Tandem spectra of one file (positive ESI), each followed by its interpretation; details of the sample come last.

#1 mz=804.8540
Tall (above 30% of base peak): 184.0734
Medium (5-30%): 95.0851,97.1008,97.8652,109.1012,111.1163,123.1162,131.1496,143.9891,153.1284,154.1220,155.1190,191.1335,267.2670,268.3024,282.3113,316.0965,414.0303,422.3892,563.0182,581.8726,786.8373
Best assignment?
Fragments with one fitting formula: 123.1162 C9H15+, 111.1163 C8H15+, 109.1012 C8H13+, 97.1008 C7H13+, 95.0851 C7H11+. Retention time: 72.5 min.

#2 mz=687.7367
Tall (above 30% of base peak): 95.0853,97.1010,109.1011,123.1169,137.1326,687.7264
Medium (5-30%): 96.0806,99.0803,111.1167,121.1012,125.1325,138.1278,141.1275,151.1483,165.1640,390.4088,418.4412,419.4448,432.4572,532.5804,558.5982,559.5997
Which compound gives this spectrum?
Fragments with one fitting formula: 165.1640 C12H21+, 151.1483 C11H19+, 141.1275 C9H17O+, 138.1278 C9H16N+, 137.1326 C10H17+, 125.1325 C9H17+, 123.1169 C9H15+, 121.1012 C9H13+, 111.1167 C8H15+, 109.1011 C8H13+, 99.0803 C6H11O+, 97.1010 C7H13+, 96.0806 C6H10N+, 95.0853 C7H11+. Retention time: 72.6 min.

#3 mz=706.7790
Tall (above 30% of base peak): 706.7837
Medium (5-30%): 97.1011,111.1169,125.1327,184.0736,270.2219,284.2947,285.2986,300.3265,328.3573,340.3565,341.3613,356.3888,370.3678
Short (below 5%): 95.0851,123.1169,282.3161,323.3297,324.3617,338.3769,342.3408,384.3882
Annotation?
Fragments with one fitting formula: 125.1327 C9H17+, 123.1169 C9H15+, 111.1169 C8H15+, 97.1011 C7H13+, 95.0851 C7H11+. Retention time: 72.6 min.

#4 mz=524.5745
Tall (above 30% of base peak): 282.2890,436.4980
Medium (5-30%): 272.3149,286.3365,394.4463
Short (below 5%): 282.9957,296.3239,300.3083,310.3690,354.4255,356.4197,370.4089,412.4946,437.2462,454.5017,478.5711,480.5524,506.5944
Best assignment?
Composition C35H74NO+; not identified further. A better scan would help confirm this. Retention time: 72.7 min.

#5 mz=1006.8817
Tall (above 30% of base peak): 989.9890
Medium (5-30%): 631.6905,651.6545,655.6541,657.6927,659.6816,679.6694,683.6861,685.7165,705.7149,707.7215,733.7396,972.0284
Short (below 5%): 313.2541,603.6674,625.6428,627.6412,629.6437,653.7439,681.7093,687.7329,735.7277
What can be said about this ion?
Best ion formula, uncertain: C65H116NO6+. A better scan would help confirm this. Much of the strong signal is not assigned to this ion. Retention time: 72.7 min.

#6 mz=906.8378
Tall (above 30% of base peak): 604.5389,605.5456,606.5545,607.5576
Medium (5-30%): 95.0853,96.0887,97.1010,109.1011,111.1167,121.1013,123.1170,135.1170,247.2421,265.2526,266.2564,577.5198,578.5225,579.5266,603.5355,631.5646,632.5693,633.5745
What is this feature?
Fragments with one fitting formula: 135.1170 C10H15+, 123.1170 C9H15+, 121.1013 C9H13+, 111.1167 C8H15+, 109.1011 C8H13+, 97.1010 C7H13+, 95.0853 C7H11+. Retention time: 72.7 min.

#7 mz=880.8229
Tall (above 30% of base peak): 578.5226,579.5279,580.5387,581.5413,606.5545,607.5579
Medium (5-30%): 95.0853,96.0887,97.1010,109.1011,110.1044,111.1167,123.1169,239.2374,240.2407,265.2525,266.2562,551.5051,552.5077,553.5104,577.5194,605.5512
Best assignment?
Fragments with one fitting formula: 123.1169 C9H15+, 111.1167 C8H15+, 109.1011 C8H13+, 97.1010 C7H13+, 95.0853 C7H11+. Retention time: 72.7 min.

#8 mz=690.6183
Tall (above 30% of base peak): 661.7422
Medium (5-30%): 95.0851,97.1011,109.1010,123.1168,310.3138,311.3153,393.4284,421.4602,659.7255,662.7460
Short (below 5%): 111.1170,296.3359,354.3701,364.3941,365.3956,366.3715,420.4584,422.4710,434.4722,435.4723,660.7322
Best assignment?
Best ion formula, uncertain: C47H80NO2+. Retention time: 72.7 min.

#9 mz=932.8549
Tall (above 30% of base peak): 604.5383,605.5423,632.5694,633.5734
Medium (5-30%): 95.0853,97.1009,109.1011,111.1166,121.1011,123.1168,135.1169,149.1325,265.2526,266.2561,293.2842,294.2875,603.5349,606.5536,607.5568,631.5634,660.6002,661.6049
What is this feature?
Best ion formula, uncertain: C59H112NO6+. The selected precursor is its M+2 isotope peak. Retention time: 72.8 min.

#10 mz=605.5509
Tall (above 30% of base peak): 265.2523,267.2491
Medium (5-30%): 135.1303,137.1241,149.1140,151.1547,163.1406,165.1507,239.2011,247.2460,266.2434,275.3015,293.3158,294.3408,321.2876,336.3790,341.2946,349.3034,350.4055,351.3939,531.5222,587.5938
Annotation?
Best ion formula, uncertain: C39H73O4+. Retention time: 72.8 min.

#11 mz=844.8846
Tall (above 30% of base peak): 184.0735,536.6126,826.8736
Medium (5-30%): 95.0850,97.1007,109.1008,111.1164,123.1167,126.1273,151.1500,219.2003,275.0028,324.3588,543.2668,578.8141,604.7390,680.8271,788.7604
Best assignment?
Mass differences fit H2O to 826.8736. Fragments with one fitting formula: 126.1273 C8H16N+, 123.1167 C9H15+, 111.1164 C8H15+, 109.1008 C8H13+, 97.1007 C7H13+, 95.0850 C7H11+. Retention time: 72.8 min.

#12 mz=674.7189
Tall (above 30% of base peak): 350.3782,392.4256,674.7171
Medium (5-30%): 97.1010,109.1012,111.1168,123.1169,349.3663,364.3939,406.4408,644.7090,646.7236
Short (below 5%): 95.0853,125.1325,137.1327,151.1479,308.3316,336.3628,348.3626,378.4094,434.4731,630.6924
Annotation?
Mass differences fit CH2O to 644.7090. Fragments with one fitting formula: 123.1169 C9H15+, 111.1168 C8H15+, 109.1012 C8H13+, 97.1010 C7H13+, 95.0853 C7H11+. Candidate ion formulas, none certain: C46H92NO+ (score 0.31, explains 96%). Retention time: 72.8 min.

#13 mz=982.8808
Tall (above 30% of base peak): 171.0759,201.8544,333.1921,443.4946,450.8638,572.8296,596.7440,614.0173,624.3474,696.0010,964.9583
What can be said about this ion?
Best ion formula, uncertain: C63H116NO6+. Retention time: 72.9 min.

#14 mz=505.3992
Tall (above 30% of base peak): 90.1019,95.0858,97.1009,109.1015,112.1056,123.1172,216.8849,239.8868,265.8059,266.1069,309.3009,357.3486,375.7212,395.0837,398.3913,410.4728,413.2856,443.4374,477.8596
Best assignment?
Best ion formula, uncertain: C30H53N2O4+. Retention time: 72.9 min.

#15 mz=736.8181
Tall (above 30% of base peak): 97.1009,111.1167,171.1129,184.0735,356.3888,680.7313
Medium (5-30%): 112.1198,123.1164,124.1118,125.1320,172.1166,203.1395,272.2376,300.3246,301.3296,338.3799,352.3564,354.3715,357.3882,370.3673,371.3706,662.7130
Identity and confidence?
Fragments with one fitting formula: 171.1129 C8H15N2O2+, 125.1320 C9H17+, 124.1118 C8H14N+, 123.1164 C9H15+, 111.1167 C8H15+, 97.1009 C7H13+. Retention time: 73.0 min.

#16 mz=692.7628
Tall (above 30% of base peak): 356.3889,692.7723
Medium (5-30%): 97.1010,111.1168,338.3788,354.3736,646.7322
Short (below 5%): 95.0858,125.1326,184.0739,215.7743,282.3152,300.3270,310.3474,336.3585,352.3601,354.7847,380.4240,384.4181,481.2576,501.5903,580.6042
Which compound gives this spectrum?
Likely inorganic or metal-containing ion. A better scan would help confirm this. Retention time: 73.0 min.

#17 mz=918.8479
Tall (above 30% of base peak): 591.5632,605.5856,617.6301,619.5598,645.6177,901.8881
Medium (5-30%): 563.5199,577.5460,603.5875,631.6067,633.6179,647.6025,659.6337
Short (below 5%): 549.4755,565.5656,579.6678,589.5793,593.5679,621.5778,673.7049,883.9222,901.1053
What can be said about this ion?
Best ion formula, uncertain: C58H112NO6+. Retention time: 73.1 min.

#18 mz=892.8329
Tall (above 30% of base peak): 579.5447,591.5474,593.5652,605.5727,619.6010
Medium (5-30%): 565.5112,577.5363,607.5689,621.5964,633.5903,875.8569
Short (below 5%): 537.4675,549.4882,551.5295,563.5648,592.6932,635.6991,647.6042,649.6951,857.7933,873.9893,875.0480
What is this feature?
Composition C56H110NO6+; not identified further. Retention time: 73.1 min.

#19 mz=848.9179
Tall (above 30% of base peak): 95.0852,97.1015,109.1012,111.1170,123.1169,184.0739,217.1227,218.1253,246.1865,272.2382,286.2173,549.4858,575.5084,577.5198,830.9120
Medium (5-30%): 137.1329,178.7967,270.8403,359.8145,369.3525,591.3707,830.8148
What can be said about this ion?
Fragments with one fitting formula: 137.1329 C10H17+, 123.1169 C9H15+, 111.1170 C8H15+, 109.1012 C8H13+, 97.1015 C7H13+, 95.0852 C7H11+. Retention time: 73.1 min.

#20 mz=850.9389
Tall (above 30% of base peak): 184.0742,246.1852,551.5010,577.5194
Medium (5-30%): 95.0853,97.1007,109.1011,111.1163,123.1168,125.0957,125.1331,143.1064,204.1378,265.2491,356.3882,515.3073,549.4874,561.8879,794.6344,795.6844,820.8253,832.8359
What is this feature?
Fragments with one fitting formula: 125.1331 C9H17+, 123.1168 C9H15+, 111.1163 C8H15+, 109.1011 C8H13+, 97.1007 C7H13+, 95.0853 C7H11+. Retention time: 73.2 min.

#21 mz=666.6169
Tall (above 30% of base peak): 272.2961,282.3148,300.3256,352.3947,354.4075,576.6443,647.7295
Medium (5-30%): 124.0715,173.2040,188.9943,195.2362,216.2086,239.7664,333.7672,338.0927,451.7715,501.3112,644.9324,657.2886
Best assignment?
Composition C45H80NO2+; not identified further. A better scan would help confirm this. Retention time: 73.2 min.

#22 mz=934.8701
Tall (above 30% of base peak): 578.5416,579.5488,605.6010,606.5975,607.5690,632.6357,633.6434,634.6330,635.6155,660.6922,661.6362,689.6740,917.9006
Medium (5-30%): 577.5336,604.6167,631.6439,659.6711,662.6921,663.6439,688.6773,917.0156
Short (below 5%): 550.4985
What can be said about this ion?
Best ion formula, uncertain: C59H114NO6+. The selected precursor is its M+2 isotope peak. Retention time: 73.4 min.

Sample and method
Organism: Homo sapiens
MS platform: LTQ Orbitrap Velos
Preparation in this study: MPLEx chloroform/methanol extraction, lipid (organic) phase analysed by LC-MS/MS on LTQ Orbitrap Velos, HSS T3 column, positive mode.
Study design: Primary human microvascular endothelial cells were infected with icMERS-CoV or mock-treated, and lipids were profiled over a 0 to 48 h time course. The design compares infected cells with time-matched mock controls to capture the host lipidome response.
Method: lipidomics, positive mode, HSS T3 column, LTQ Orbitrap Velos
Material: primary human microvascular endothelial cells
Treatment: icMERS-CoV infection
Time: 36 h
Extract: MPLEx chloroform phase (lipids)
Dataset: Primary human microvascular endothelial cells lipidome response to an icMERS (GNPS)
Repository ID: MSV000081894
